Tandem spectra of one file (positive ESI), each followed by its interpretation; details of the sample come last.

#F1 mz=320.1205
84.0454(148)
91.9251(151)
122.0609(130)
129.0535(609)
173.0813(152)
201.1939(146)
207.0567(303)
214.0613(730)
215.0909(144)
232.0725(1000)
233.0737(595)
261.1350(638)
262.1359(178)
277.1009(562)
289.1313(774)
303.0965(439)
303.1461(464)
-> Fragments with one fitting formula: 122.0609 C7H8NO+, 84.0454 C4H6NO+. No formula scored well. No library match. Retention time: 95 s.

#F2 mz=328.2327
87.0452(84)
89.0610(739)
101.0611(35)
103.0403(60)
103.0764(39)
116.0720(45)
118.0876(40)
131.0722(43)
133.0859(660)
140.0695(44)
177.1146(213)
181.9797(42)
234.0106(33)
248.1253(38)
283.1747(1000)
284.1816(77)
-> Best ion formula, uncertain: C14H34NO7+. Class: Organooxygen compounds. Retention time: 90 s.
Fragment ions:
- 87.0452: C4H7O2+
- 177.1146: C11H15NO+•
- 283.1747: C12H27O7+

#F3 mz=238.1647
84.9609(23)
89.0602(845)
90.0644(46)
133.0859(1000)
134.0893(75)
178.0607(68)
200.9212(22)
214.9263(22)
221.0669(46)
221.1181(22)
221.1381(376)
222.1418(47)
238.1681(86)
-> Tentatively 15-Crown-5, C1COCCOCCOCCOCCO1 (C10H20O5, [M+NH4]+). Class: Organooxygen compounds. Retention time: 93 s.
Fragment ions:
- 89.0602: C4H9O2+
- 221.1381: C10H21O5+
- 238.1681: precursor
Structure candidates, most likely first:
- 0.59 15-Crown-5, C1COCCOCCOCCOCCO1 as [M+NH4]+
- 0.05 2-[2-[2-[2-(2-aminoethoxy)ethoxy]ethoxy]ethoxy]ethanol, NCCOCCOCCOCCOCCO as [M+H]+
- 0.36 not listed

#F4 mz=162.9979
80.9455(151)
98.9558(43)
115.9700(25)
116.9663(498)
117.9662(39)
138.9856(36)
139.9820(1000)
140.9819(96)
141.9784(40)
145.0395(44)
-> Reads as inorganic or metal-containing ion. Retention time: 96 s.

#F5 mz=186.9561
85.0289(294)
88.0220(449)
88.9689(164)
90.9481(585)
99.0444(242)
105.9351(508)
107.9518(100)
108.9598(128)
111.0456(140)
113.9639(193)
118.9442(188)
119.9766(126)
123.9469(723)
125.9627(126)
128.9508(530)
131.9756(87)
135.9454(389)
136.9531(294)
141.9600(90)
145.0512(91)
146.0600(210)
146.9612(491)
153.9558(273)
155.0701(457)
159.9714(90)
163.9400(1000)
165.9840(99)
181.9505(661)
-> Reads as inorganic or metal-containing ion. Retention time: 89 s.

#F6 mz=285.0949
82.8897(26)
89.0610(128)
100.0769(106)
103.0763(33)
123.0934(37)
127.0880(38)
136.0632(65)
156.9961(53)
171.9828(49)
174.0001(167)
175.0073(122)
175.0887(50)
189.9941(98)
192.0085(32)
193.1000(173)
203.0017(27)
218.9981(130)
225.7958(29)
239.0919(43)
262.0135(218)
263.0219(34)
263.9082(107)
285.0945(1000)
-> Best ion formula, uncertain: C11H18NaO7+. Another ion of the same compound would help confirm this. Retention time: 86 s.

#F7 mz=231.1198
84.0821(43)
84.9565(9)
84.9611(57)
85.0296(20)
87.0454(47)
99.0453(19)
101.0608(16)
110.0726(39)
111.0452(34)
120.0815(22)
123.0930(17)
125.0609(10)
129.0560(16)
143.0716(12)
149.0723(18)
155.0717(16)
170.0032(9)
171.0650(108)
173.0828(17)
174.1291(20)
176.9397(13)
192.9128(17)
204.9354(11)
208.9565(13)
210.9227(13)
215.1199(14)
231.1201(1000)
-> No formula scored well. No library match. Retention time: 96 s.

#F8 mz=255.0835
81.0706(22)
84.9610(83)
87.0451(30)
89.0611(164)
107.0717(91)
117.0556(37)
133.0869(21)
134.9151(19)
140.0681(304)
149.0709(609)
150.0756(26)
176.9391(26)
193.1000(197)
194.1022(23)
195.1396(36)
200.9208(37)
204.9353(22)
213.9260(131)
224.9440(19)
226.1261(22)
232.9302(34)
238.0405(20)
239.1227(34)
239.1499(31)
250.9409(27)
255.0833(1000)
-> Best ion formula, uncertain: C10H16NaO6+. Another ion of the same compound would help confirm this. Retention time: 88 s.

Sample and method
Organism or sample type: Homo sapiens
MS platform: Q Exactive
Preparation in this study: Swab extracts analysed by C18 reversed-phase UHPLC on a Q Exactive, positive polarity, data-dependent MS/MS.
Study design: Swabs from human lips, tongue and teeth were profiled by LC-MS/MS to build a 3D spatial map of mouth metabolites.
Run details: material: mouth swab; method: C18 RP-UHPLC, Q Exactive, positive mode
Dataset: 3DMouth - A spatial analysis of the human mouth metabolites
